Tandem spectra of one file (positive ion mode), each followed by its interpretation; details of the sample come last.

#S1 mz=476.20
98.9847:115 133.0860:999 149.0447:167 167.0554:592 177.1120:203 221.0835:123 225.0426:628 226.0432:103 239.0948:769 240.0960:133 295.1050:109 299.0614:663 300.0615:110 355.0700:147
Reads as siloxane background ion. Estimated probability 0.95. Retention 3.1 min.

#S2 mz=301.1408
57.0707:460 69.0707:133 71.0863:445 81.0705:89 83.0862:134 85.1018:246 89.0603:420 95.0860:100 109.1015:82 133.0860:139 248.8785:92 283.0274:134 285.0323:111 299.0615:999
Low-mass fragments fit 109.1015 C8H13+, 95.0860 C7H11+, 89.0603 C4H9O2+, 85.1018 C6H13+, 83.0862 C6H11+, 81.0705 C6H9+, 71.0863 C5H11+, 69.0707 C5H9+. Possible markers: 89.0603 (polyethylene glycol unit). Formula: undetermined. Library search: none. Retention 3.1 min.

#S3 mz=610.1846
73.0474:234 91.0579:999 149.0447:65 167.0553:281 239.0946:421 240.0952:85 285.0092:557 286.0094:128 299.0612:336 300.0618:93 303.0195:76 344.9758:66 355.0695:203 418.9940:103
Reads as siloxane background ion. Estimated probability 0.95. Retention 3.2 min.

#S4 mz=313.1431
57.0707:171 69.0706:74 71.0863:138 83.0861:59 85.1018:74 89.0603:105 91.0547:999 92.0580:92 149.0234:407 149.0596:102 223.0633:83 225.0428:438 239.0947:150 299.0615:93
Low-mass fragments fit 91.0547 C7H7+, 89.0603 C4H9O2+, 85.1018 C6H13+, 83.0861 C6H11+, 71.0863 C5H11+, 69.0706 C5H9+. Possible markers: 91.0547 (benzyl or tropylium). Formula: undetermined. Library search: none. Retention 3.1 min.

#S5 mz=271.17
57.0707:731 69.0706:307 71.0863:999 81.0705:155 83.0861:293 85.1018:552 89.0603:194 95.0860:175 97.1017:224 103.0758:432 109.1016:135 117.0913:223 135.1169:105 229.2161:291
Low-mass fragments fit 135.1169 C10H15+, 109.1016 C8H13+, 97.1017 C7H13+, 95.0860 C7H11+, 89.0603 C4H9O2+, 85.1018 C6H13+, 83.0861 C6H11+, 81.0705 C6H9+, 71.0863 C5H11+, 69.0706 C5H9+, 57.0707 C4H9+. Possible markers: 89.0603 (polyethylene glycol unit). Formula: undetermined. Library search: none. Retention 3.1 min.

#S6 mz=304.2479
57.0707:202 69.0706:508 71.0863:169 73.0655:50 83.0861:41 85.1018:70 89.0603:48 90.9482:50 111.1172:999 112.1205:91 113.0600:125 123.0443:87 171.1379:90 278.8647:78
Low-mass fragments fit 111.1172 C8H15+, 85.1018 C6H13+, 71.0863 C5H11+, 69.0706 C5H9+. Formula: undetermined. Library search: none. Retention 3.1 min.

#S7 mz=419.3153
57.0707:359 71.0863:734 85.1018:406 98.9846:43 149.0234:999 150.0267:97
Low-mass fragments fit 85.1018 C6H13+, 71.0863 C5H11+. Formula: undetermined. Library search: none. Retention 3.1 min.

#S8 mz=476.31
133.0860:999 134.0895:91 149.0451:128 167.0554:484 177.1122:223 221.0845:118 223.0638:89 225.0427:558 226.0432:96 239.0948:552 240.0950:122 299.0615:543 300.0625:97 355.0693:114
Reads as siloxane background ion. Estimated probability 0.95. Retention 3.2 min.

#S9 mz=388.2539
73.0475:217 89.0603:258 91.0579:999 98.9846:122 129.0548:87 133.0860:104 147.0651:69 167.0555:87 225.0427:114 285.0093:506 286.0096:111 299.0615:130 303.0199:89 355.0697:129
Low-mass fragments fit 129.0548 C6H9O3+, 89.0603 C4H9O2+. Possible markers: 89.0603 (polyethylene glycol unit). Formula: undetermined. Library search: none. Retention 3.1 min.

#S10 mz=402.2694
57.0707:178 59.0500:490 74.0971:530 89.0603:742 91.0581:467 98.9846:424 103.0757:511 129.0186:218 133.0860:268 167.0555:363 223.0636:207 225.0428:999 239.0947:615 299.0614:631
Low-mass fragments fit 103.0757 C5H11O2+, 89.0603 C4H9O2+, 74.0971 C4H12N+, 59.0500 C3H7O+, 57.0707 C4H9+. Possible markers: 89.0603 (polyethylene glycol unit). Formula: undetermined. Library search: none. Retention 3.2 min.

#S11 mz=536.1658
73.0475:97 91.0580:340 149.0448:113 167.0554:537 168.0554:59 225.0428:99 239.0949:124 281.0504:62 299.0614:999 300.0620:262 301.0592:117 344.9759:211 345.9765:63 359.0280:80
Reads as siloxane background ion. Estimated probability 0.95. Retention 3.2 min.

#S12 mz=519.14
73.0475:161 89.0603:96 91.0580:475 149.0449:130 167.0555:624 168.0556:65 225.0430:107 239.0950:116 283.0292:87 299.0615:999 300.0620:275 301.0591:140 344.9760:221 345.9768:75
Reads as siloxane background ion. Estimated probability 0.95. Retention 3.2 min.

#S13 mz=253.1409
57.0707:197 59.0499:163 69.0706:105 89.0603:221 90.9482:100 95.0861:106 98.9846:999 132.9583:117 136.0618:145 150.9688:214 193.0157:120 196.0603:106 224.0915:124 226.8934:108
Low-mass fragments fit 95.0861 C7H11+, 89.0603 C4H9O2+, 69.0706 C5H9+, 59.0499 C3H7O+, 57.0707 C4H9+. Possible markers: 89.0603 (polyethylene glycol unit). Formula: undetermined. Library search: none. Retention 3.1 min.

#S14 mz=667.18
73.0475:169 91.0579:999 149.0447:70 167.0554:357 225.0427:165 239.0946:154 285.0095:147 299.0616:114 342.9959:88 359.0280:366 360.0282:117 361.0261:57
Reads as siloxane background ion. Estimated probability 0.95. Retention 3.1 min.

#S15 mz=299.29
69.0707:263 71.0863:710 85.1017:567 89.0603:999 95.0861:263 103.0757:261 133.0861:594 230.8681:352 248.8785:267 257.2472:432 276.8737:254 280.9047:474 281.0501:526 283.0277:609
Low-mass fragments fit 95.0861 C7H11+, 89.0603 C4H9O2+, 85.1017 C6H13+, 71.0863 C5H11+, 69.0707 C5H9+. Possible markers: 89.0603 (polyethylene glycol unit). Formula: undetermined. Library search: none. Retention 3.2 min.

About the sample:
Organism: Theonella swinhoei
Mass spectrometer: Q Exactive
Study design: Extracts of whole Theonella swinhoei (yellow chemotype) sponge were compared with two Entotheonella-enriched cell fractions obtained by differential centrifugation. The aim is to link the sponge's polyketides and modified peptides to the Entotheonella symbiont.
Material: whole sponge
Strain: yellow chemotype
Project: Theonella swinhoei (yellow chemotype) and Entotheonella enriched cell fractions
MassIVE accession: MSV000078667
